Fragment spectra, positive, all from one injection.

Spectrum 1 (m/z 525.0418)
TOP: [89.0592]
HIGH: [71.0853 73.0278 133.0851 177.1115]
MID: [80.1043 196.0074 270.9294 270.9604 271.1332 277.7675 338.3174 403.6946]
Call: No confident match or formula. The spectrum may be mixed. Retention 0.1 min. CE 35.

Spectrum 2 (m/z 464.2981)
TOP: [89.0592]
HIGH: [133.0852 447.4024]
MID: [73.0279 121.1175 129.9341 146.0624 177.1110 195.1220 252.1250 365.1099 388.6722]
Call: Tentative composition C26H42NO6+. This scan alone may not settle the call. Confidence 0.86. The spectrum may be mixed. Retention 0.5 min. CE 35.
Fragment ions: 73.0279 C3H5O2+; 195.1220 C8H19O5+

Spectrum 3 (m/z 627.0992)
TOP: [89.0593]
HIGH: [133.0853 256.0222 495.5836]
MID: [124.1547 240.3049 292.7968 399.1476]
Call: No annotation. The spectrum may be mixed. Retention 0.5 min. CE 35.

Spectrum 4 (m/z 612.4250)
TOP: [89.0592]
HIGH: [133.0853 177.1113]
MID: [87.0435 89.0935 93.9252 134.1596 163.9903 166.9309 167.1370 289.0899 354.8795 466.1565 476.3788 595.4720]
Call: Not annotated. The spectrum may be mixed. Retention 0.8 min. CE 35.

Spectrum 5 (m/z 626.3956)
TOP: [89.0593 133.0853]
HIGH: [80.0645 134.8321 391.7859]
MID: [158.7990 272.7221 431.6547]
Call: Unassigned. The spectrum may be mixed. Retention 1.2 min. CE 35.

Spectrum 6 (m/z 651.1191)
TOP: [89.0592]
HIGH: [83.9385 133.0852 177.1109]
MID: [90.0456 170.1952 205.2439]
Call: No annotation. Retention 1.3 min. CE 35.

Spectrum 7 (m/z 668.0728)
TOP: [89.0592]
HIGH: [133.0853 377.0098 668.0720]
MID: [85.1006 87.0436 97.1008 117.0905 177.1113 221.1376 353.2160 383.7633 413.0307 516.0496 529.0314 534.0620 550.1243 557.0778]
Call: Unassigned. The spectrum may be mixed. Retention 1.5 min. CE 35.

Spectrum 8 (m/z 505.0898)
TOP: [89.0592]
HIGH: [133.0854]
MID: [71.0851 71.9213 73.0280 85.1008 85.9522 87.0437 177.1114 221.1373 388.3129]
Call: Formula candidates: C16H22N2NaO15+ (score 0.20, explains 81%); C22H21N2O10S+ (score 0.15, explains 81%). The spectrum may be mixed. Retention 1.5 min. CE 35.

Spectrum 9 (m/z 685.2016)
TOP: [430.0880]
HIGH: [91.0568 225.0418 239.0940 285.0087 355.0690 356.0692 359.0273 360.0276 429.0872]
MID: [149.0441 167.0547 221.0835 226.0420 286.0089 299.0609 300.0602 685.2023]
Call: Reads as siloxane background ion. Confidence 0.95. The spectrum may be mixed. Retention 1.6 min. CE 35.

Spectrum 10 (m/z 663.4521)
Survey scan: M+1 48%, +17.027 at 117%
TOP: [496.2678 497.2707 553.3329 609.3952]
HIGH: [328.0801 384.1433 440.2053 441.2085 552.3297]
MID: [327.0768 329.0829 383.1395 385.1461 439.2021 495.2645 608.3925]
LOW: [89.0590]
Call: Likely formula C42H63O4P ([M+H]+, ion C42H64O4P+). Some main peaks are unassigned, so the spectrum may be mixed. Retention 1.6 min. CE 35.

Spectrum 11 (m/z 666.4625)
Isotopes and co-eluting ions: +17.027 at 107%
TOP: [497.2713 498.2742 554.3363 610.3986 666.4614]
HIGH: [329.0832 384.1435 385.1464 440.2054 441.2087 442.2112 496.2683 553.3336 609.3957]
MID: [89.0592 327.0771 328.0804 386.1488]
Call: Losses from the precursor: C4H8 to 610.3986. Retention 1.6 min. CE 35.

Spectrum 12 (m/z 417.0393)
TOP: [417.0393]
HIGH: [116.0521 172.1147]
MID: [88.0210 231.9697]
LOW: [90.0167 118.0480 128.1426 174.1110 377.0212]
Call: Formula candidates: C13H18N2NaO8S2+ (score 0.09, explains 75%). Retention 1.6 min. CE 35.

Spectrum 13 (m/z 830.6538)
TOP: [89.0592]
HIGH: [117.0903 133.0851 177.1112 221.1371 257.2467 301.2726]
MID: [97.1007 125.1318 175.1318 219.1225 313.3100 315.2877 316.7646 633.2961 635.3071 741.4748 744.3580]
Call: No annotation. The spectrum may be mixed. Retention 1.7 min. CE 35.

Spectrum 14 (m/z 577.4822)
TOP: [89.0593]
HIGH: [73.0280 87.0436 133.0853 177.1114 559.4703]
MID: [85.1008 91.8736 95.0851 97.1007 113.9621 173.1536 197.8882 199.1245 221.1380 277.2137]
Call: Tentative composition C36H65O5+. This scan alone may not settle the call. Confidence 0.81. The spectrum may be mixed. Retention 1.7 min. CE 35.
Fragment ions: 73.0280 C3H5O2+; 85.1008 C6H13+; 87.0436 C4H7O2+; 95.0851 C7H11+; 97.1007 C7H13+; 173.1536 C10H21O2+; 559.4703 C36H63O4+ loss of H2O

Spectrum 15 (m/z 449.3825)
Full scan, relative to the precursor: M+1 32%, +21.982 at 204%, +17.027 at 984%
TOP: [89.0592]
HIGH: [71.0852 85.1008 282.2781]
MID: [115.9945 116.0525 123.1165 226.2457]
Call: Tentative composition C25H53O6+. Confidence 0.69. Retention 1.7 min. CE 35.
Possible structures for C25H52O6 [M+H]+ (probability): CCCCCCCCCCCCCCCOCCOCCOCCOCCOCCO (0.35); CC(C)CCCC(C)CCCC(C)CCOCCOCCOCCOCCOCCO (0.03); not listed (0.62)
Fragment ions: 71.0852 C5H11+; 85.1008 C6H13+; 123.1165 C9H15+

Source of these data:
Organism: Homo sapiens
MS platform: Obitrap ID-X Tribrid
This injection: material: tibial bone; clinical group: deceased body donor; time: 790 days post-mortem; method: HILIC, positive ESI, metabolomics; decomposition stage: Skeletonised
Data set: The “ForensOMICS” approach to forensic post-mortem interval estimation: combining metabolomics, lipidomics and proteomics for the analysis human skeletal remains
